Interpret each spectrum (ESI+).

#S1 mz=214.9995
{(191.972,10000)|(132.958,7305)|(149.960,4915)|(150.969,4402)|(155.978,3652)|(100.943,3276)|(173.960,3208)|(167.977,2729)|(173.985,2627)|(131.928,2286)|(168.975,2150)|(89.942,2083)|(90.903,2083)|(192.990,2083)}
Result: Reads as inorganic or metal-containing ion. (p = 0.65). Eluted at 15.0 min.

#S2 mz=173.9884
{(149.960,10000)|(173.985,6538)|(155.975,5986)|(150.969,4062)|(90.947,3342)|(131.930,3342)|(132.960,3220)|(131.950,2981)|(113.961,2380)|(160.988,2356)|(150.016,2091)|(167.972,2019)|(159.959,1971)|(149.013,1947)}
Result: Reads as inorganic or metal-containing ion. (p = 0.65). Eluted at 15.0 min.

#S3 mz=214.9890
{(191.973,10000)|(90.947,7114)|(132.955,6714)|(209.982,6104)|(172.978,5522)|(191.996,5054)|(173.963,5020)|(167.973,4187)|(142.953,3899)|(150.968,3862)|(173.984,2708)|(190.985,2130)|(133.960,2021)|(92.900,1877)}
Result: Reads as inorganic or metal-containing ion. (p = 0.80). Eluted at 15.0 min.

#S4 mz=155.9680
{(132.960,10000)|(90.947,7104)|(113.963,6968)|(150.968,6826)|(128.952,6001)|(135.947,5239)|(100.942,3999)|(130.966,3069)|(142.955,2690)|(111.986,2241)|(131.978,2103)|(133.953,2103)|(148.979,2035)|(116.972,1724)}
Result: Reads as inorganic or metal-containing ion. (p = 0.65). Eluted at 15.0 min.

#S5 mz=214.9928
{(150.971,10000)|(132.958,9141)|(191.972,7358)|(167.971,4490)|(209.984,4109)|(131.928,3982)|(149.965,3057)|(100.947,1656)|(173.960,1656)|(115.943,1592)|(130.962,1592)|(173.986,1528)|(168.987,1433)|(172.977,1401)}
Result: Reads as inorganic or metal-containing ion. (p = 0.80). Eluted at 15.0 min.

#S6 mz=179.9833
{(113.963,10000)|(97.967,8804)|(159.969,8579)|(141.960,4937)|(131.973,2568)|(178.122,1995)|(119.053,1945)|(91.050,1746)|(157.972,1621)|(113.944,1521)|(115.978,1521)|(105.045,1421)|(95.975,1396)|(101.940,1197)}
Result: Reads as inorganic or metal-containing ion. (p = 0.65). Eluted at 15.0 min.

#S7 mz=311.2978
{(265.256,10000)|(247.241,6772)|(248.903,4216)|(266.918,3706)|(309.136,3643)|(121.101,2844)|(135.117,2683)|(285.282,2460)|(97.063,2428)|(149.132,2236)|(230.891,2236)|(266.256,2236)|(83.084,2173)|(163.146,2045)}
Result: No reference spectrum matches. No formula scored well. Eluted at 15.0 min.

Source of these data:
Sample origin: Mus musculus
Instrument: maXis
Health: no IgA
Treatment: normal chow diet
Strain: C57Bl/6
Method: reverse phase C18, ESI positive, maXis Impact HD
Extract: ethanol-water (9:1)
Time: 6 months
Genotype: Iga knockout
Material: feces
Antibiotics: none
Data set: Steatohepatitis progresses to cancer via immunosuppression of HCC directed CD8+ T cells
